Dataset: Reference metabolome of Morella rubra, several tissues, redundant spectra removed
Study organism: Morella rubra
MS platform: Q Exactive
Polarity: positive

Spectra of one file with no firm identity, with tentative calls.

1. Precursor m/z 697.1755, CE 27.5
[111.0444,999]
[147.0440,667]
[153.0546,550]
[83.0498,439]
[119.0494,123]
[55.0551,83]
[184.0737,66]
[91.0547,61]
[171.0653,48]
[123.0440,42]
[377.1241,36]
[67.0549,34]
Tentative composition C34H33O16+.
Annotated peaks: m/z 171.0653 C8H11O4+; m/z 153.0546 C8H9O3+; m/z 147.0440 C9H7O2+; m/z 123.0440 C7H7O2+; m/z 119.0494 C8H7O+; m/z 111.0444 C6H7O2+; m/z 91.0547 C7H7+; m/z 83.0498 C5H7O+; m/z 55.0551 C4H7+

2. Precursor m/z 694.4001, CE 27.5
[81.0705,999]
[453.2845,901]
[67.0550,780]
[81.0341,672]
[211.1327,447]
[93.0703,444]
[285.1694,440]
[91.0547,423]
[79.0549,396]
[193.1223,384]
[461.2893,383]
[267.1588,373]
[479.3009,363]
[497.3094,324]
Fragments with one fitting formula: 93.0703 C7H9+, 91.0547 C7H7+. Possible markers: 91.0547 (benzyl or tropylium). No formula scored well. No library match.

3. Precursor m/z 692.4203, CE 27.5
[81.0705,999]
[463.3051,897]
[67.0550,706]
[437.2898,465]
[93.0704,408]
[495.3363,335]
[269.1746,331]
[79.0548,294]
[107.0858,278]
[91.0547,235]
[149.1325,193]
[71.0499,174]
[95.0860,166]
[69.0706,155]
Tentative composition C34H62NO13+.
Annotated peaks: m/z 437.2898 C25H41O6+; m/z 269.1746 C15H25O4+; m/z 149.1325 C11H17+; m/z 107.0858 C8H11+; m/z 95.0860 C7H11+; m/z 93.0704 C7H9+; m/z 91.0547 C7H7+; m/z 81.0705 C6H9+; m/z 79.0548 C6H7+; m/z 71.0499 C4H7O+; m/z 69.0706 C5H9+; m/z 67.0550 C5H7+

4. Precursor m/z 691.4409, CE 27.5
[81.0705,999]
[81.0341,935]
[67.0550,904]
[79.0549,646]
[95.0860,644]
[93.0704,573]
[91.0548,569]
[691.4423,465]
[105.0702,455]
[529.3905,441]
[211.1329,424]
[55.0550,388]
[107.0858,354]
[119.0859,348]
Tentative composition C39H63O10+.
Annotated peaks: m/z 691.4423 C39H63O10+ precursor; m/z 529.3905 C33H53O5+ loss of C6H10O5; m/z 211.1329 C12H19O3+; m/z 119.0859 C9H11+; m/z 107.0858 C8H11+; m/z 105.0702 C8H9+; m/z 95.0860 C7H11+; m/z 93.0704 C7H9+; m/z 91.0548 C7H7+; m/z 81.0705 C6H9+; m/z 81.0341 C5H5O+; m/z 79.0549 C6H7+; m/z 67.0550 C5H7+; m/z 55.0550 C4H7+

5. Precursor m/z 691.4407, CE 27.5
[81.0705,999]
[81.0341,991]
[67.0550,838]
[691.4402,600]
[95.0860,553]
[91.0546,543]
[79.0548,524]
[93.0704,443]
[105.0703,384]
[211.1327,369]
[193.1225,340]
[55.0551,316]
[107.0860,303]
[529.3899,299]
Tentative composition C39H63O10+.
Annotated peaks: m/z 691.4402 C39H63O10+ precursor; m/z 529.3899 C33H53O5+ loss of C6H10O5; m/z 211.1327 C12H19O3+; m/z 193.1225 C12H17O2+; m/z 107.0860 C8H11+; m/z 105.0703 C8H9+; m/z 95.0860 C7H11+; m/z 93.0704 C7H9+; m/z 91.0546 C7H7+; m/z 81.0705 C6H9+; m/z 81.0341 C5H5O+; m/z 79.0548 C6H7+; m/z 67.0550 C5H7+; m/z 55.0551 C4H7+

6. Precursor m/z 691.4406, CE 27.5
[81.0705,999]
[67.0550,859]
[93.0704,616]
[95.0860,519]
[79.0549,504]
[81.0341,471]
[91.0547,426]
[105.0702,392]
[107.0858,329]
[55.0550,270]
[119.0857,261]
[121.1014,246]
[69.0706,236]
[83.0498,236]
Tentative composition C39H63O10+.
Annotated peaks: m/z 121.1014 C9H13+; m/z 119.0857 C9H11+; m/z 107.0858 C8H11+; m/z 105.0702 C8H9+; m/z 95.0860 C7H11+; m/z 93.0704 C7H9+; m/z 91.0547 C7H7+; m/z 83.0498 C5H7O+; m/z 81.0705 C6H9+; m/z 81.0341 C5H5O+; m/z 79.0549 C6H7+; m/z 69.0706 C5H9+; m/z 67.0550 C5H7+; m/z 55.0550 C4H7+

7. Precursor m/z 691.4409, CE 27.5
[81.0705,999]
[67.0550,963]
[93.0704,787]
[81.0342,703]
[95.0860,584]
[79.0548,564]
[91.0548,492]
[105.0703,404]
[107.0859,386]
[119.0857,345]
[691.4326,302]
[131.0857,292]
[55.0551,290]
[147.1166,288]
Tentative composition C39H63O10+.
Annotated peaks: m/z 147.1166 C11H15+; m/z 131.0857 C10H11+; m/z 119.0857 C9H11+; m/z 107.0859 C8H11+; m/z 105.0703 C8H9+; m/z 95.0860 C7H11+; m/z 93.0704 C7H9+; m/z 91.0548 C7H7+; m/z 81.0705 C6H9+; m/z 81.0342 C5H5O+; m/z 79.0548 C6H7+; m/z 67.0550 C5H7+; m/z 55.0551 C4H7+

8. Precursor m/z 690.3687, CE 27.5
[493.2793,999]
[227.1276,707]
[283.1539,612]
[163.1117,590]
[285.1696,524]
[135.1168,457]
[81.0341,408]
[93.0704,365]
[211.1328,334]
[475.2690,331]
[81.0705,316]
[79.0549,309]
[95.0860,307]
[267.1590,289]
A weak lead: MGDG 24:5;O4, C33H52O14, [M+NH4]+.
Annotated peaks: m/z 493.2793 C27H41O8+ loss of C6H15NO6; m/z 285.1696 C15H25O5+; m/z 283.1539 C15H23O5+; m/z 267.1590 C15H23O4+; m/z 227.1276 C12H19O4+; m/z 211.1328 C12H19O3+; m/z 163.1117 C11H15O+; m/z 135.1168 C10H15+; m/z 95.0860 C7H11+; m/z 93.0704 C7H9+; m/z 81.0705 C6H9+; m/z 81.0341 C5H5O+; m/z 79.0549 C6H7+

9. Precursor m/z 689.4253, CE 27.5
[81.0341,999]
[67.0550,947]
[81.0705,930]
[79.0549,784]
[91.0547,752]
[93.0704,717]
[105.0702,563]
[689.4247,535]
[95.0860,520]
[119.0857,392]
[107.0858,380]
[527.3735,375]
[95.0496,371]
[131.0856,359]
Mass differences fit C6H10O5 to 527.3735. Fragments with one fitting formula: 131.0856 C10H11+, 119.0857 C9H11+, 107.0858 C8H11+, 105.0702 C8H9+, 95.0860 C7H11+, 95.0496 C6H7O+, 93.0704 C7H9+, 91.0547 C7H7+. Possible markers: 91.0547 (benzyl or tropylium). No formula scored well. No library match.

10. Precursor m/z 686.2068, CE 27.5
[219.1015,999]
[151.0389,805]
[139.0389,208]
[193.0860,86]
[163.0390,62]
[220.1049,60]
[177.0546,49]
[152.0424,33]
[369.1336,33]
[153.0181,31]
Fragments with one fitting formula: 139.0389 C7H7O3+. Tentative formulas, best first: C33H36NO15+ (score 0.44, explains 89%). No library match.

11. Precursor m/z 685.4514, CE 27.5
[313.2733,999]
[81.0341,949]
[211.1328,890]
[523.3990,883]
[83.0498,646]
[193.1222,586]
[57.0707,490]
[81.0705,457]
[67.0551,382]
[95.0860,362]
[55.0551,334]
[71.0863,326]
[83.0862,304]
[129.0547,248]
Tentative composition C37H65O11+.
Annotated peaks: m/z 523.3990 C31H55O6+ loss of C6H10O5; m/z 313.2733 C19H37O3+; m/z 211.1328 C12H19O3+; m/z 193.1222 C12H17O2+; m/z 129.0547 C6H9O3+; m/z 95.0860 C7H11+; m/z 83.0862 C6H11+; m/z 83.0498 C5H7O+; m/z 81.0705 C6H9+; m/z 81.0341 C5H5O+; m/z 71.0863 C5H11+; m/z 67.0551 C5H7+; m/z 57.0707 C4H9+; m/z 55.0551 C4H7+

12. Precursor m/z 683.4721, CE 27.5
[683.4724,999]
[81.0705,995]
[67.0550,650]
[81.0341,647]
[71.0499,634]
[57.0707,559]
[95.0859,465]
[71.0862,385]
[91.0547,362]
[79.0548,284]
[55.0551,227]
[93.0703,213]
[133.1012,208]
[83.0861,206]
Fragments with one fitting formula: 133.1012 C10H13+, 95.0859 C7H11+, 93.0703 C7H9+, 91.0547 C7H7+. Possible markers: 91.0547 (benzyl or tropylium). No formula scored well. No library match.

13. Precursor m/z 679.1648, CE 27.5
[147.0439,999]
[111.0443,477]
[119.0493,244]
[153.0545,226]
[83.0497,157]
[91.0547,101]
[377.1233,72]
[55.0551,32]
Tentative formulas, best first: C34H31O15+ (score 0.89, explains 78%). If right, neutral C34H30O15, [M+H]+. Under C34H31O15+: fragment formulas: 377.1233 C19H21O8+, 153.0545 C8H9O3+, 147.0439 C9H7O2+, 119.0493 C8H7O+, 111.0443 C6H7O2+, 91.0547 C7H7+, 83.0497 C5H7O+. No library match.

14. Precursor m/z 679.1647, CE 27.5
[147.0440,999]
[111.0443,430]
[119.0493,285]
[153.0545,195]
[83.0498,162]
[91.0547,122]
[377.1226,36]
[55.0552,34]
Tentative formulas, best first: C34H31O15+ (score 0.84, explains 75%). If right, neutral C34H30O15, [M+H]+. Under C34H31O15+: fragment formulas: 153.0545 C8H9O3+, 147.0440 C9H7O2+, 119.0493 C8H7O+, 111.0443 C6H7O2+, 91.0547 C7H7+, 83.0498 C5H7O+. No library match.

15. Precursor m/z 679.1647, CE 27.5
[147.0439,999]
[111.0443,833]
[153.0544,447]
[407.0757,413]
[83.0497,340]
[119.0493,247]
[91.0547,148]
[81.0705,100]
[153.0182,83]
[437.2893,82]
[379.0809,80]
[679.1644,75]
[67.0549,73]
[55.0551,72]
Tentative formulas, best first: C34H31O15+ (score 0.75, explains 73%). If right, neutral C34H30O15, [M+H]+. Under C34H31O15+: peaks explained: 407.0757 C22H15O8+, 379.0809 C21H15O7+, 153.0544 C8H9O3+, 153.0182 C7H5O4+, 147.0439 C9H7O2+, 119.0493 C8H7O+, 111.0443 C6H7O2+, 91.0547 C7H7+, 83.0497 C5H7O+, 81.0705 C6H9+, 67.0549 C5H7+, 55.0551 C4H7+. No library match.

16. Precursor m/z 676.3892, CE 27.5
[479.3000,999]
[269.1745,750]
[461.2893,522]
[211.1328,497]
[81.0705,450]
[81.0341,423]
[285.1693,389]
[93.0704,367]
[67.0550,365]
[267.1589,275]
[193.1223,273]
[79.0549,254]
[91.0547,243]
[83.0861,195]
A weak lead: MGDG 24:4;O3, C33H54O13, [M+NH4]+.
Annotated peaks: m/z 479.3000 C27H43O7+ loss of C6H15NO6; m/z 285.1693 C15H25O5+; m/z 269.1745 C15H25O4+; m/z 267.1589 C15H23O4+; m/z 211.1328 C12H19O3+; m/z 193.1223 C12H17O2+; m/z 93.0704 C7H9+; m/z 91.0547 C7H7+; m/z 83.0861 C6H11+; m/z 81.0705 C6H9+; m/z 81.0341 C5H5O+; m/z 79.0549 C6H7+; m/z 67.0550 C5H7+

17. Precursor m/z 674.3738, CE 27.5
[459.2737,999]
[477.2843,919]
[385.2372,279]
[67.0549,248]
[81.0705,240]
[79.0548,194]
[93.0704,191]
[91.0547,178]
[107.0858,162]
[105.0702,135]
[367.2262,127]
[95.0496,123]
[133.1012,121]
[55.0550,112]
Likely formula C33H52O13 ([M+NH4]+, ion C33H56NO13+).
Annotated peaks: m/z 477.2843 C27H41O7+ loss of C6H15NO6; m/z 367.2262 C24H31O3+; m/z 133.1012 C10H13+; m/z 107.0858 C8H11+; m/z 105.0702 C8H9+; m/z 95.0496 C6H7O+; m/z 93.0704 C7H9+; m/z 91.0547 C7H7+; m/z 81.0705 C6H9+; m/z 79.0548 C6H7+; m/z 67.0549 C5H7+; m/z 55.0550 C4H7+

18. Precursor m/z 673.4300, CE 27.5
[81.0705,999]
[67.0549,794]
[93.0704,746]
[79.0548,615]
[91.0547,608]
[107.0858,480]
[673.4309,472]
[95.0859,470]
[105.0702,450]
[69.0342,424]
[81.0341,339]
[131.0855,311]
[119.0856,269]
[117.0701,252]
Fragments with one fitting formula: 131.0855 C10H11+, 119.0856 C9H11+, 117.0701 C9H9+, 107.0858 C8H11+, 105.0702 C8H9+, 95.0859 C7H11+, 93.0704 C7H9+, 91.0547 C7H7+. Possible markers: 91.0547 (benzyl or tropylium). No formula scored well. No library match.

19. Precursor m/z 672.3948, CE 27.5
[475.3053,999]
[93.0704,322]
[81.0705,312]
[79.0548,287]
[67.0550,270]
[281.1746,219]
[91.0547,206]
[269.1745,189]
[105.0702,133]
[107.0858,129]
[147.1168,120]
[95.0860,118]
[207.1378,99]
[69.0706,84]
Likely formula C34H54O12 ([M+NH4]+, ion C34H58NO12+).
Annotated peaks: m/z 475.3053 C28H43O6+ loss of C6H15NO6; m/z 281.1746 C16H25O4+; m/z 269.1745 C15H25O4+; m/z 207.1378 C13H19O2+; m/z 147.1168 C11H15+; m/z 107.0858 C8H11+; m/z 105.0702 C8H9+; m/z 95.0860 C7H11+; m/z 93.0704 C7H9+; m/z 91.0547 C7H7+; m/z 81.0705 C6H9+; m/z 79.0548 C6H7+; m/z 69.0706 C5H9+; m/z 67.0550 C5H7+

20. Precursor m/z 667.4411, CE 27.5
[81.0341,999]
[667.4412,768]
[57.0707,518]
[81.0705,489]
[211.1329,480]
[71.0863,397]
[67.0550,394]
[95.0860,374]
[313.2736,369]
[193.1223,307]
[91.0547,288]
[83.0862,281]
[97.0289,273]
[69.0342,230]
Fragments with one fitting formula: 97.0289 C5H5O2+, 95.0860 C7H11+, 91.0547 C7H7+. Possible markers: 91.0547 (benzyl or tropylium). No formula scored well. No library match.

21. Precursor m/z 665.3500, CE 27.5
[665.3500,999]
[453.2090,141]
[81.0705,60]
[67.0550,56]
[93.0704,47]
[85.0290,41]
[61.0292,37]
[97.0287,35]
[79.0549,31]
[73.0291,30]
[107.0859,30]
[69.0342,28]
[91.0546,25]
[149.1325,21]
Likely formula C33H54O12 ([M+Na]+, ion C33H54NaO12+).
Annotated peaks: m/z 665.3500 C33H54NaO12+ precursor; m/z 453.2090 C21H34NaO9+; m/z 149.1325 C11H17+; m/z 107.0859 C8H11+; m/z 97.0287 C5H5O2+; m/z 93.0704 C7H9+; m/z 91.0546 C7H7+; m/z 85.0290 C4H5O2+; m/z 81.0705 C6H9+; m/z 79.0549 C6H7+; m/z 73.0291 C3H5O2+; m/z 69.0342 C4H5O+; m/z 67.0550 C5H7+; m/z 61.0292 C2H5O2+

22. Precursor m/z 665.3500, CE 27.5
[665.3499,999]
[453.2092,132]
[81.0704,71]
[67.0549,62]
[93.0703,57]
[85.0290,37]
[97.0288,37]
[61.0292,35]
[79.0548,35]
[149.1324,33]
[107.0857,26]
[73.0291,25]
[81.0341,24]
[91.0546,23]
Likely formula C33H54O12 ([M+Na]+, ion C33H54NaO12+).
Annotated peaks: m/z 665.3499 C33H54NaO12+ precursor; m/z 453.2092 C21H34NaO9+; m/z 149.1324 C11H17+; m/z 107.0857 C8H11+; m/z 97.0288 C5H5O2+; m/z 93.0703 C7H9+; m/z 91.0546 C7H7+; m/z 85.0290 C4H5O2+; m/z 81.0704 C6H9+; m/z 81.0341 C5H5O+; m/z 79.0548 C6H7+; m/z 73.0291 C3H5O2+; m/z 67.0549 C5H7+; m/z 61.0292 C2H5O2+

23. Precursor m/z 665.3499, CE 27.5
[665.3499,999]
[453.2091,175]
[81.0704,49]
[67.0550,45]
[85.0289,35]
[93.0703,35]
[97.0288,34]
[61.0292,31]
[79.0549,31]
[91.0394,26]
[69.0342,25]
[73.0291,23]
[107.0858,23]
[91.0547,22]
Likely formula C33H54O12 ([M+Na]+, ion C33H54NaO12+).
Annotated peaks: m/z 665.3499 C33H54NaO12+ precursor; m/z 453.2091 C21H34NaO9+; m/z 107.0858 C8H11+; m/z 97.0288 C5H5O2+; m/z 93.0703 C7H9+; m/z 91.0547 C7H7+; m/z 91.0394 C3H7O3+; m/z 85.0289 C4H5O2+; m/z 81.0704 C6H9+; m/z 79.0549 C6H7+; m/z 73.0291 C3H5O2+; m/z 69.0342 C4H5O+; m/z 67.0550 C5H7+; m/z 61.0292 C2H5O2+

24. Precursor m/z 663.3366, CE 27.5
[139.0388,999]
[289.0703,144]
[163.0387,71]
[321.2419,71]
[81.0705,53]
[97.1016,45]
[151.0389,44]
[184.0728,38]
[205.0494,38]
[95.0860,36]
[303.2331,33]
Tentative composition C35H51O12+.
Annotated peaks: m/z 321.2419 C20H33O3+; m/z 289.0703 C15H13O6+; m/z 163.0387 C9H7O3+; m/z 151.0389 C8H7O3+; m/z 139.0388 C7H7O3+; m/z 97.1016 C7H13+; m/z 81.0705 C6H9+

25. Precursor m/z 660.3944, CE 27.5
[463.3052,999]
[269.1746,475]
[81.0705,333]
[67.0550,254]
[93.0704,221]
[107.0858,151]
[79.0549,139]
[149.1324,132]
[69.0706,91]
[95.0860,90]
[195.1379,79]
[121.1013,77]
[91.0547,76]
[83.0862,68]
Likely formula C33H54O12 ([M+NH4]+, ion C33H58NO12+).
Annotated peaks: m/z 463.3052 C27H43O6+ loss of C6H15NO6; m/z 269.1746 C15H25O4+; m/z 195.1379 C12H19O2+; m/z 149.1324 C11H17+; m/z 121.1013 C9H13+; m/z 107.0858 C8H11+; m/z 95.0860 C7H11+; m/z 93.0704 C7H9+; m/z 91.0547 C7H7+; m/z 83.0862 C6H11+; m/z 81.0705 C6H9+; m/z 79.0549 C6H7+; m/z 69.0706 C5H9+; m/z 67.0550 C5H7+

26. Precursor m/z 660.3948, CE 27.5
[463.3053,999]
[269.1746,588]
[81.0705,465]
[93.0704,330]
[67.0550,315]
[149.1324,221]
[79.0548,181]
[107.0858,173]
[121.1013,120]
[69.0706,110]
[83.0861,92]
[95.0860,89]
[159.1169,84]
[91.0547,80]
Likely formula C33H54O12 ([M+NH4]+, ion C33H58NO12+).
Annotated peaks: m/z 463.3053 C27H43O6+ loss of C6H15NO6; m/z 269.1746 C15H25O4+; m/z 159.1169 C12H15+; m/z 149.1324 C11H17+; m/z 121.1013 C9H13+; m/z 107.0858 C8H11+; m/z 95.0860 C7H11+; m/z 93.0704 C7H9+; m/z 91.0547 C7H7+; m/z 83.0861 C6H11+; m/z 81.0705 C6H9+; m/z 79.0548 C6H7+; m/z 69.0706 C5H9+; m/z 67.0550 C5H7+

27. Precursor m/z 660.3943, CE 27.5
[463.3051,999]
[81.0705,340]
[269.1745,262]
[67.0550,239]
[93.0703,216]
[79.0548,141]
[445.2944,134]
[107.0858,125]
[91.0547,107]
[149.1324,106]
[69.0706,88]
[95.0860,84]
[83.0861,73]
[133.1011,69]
Likely formula C33H54O12 ([M+NH4]+, ion C33H58NO12+).
Annotated peaks: m/z 463.3051 C27H43O6+ loss of C6H15NO6; m/z 269.1745 C15H25O4+; m/z 149.1324 C11H17+; m/z 133.1011 C10H13+; m/z 107.0858 C8H11+; m/z 95.0860 C7H11+; m/z 93.0703 C7H9+; m/z 91.0547 C7H7+; m/z 83.0861 C6H11+; m/z 81.0705 C6H9+; m/z 79.0548 C6H7+; m/z 69.0706 C5H9+; m/z 67.0550 C5H7+

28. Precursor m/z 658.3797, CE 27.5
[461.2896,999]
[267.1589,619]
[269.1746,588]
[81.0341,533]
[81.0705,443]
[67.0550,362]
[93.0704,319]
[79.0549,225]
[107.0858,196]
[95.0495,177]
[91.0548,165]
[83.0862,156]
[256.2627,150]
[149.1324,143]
A weak lead: MGDG 24:5;O2, C33H52O12, [M+NH4]+.
Annotated peaks: m/z 461.2896 C27H41O6+ loss of C6H15NO6; m/z 269.1746 C15H25O4+; m/z 267.1589 C15H23O4+; m/z 256.2627 C16H34NO+; m/z 149.1324 C11H17+; m/z 107.0858 C8H11+; m/z 95.0495 C6H7O+; m/z 93.0704 C7H9+; m/z 91.0548 C7H7+; m/z 83.0862 C6H11+; m/z 81.0705 C6H9+; m/z 81.0341 C5H5O+; m/z 79.0549 C6H7+; m/z 67.0550 C5H7+

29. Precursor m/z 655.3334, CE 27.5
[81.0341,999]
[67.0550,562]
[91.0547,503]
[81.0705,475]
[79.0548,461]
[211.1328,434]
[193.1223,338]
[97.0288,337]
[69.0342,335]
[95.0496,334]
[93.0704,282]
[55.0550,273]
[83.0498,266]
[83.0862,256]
Tentative composition C33H51O13+.
Annotated peaks: m/z 211.1328 C12H19O3+; m/z 193.1223 C12H17O2+; m/z 97.0288 C5H5O2+; m/z 95.0496 C6H7O+; m/z 93.0704 C7H9+; m/z 91.0547 C7H7+; m/z 83.0862 C6H11+; m/z 83.0498 C5H7O+; m/z 81.0705 C6H9+; m/z 81.0341 C5H5O+; m/z 79.0548 C6H7+; m/z 69.0342 C4H5O+; m/z 67.0550 C5H7+; m/z 55.0550 C4H7+
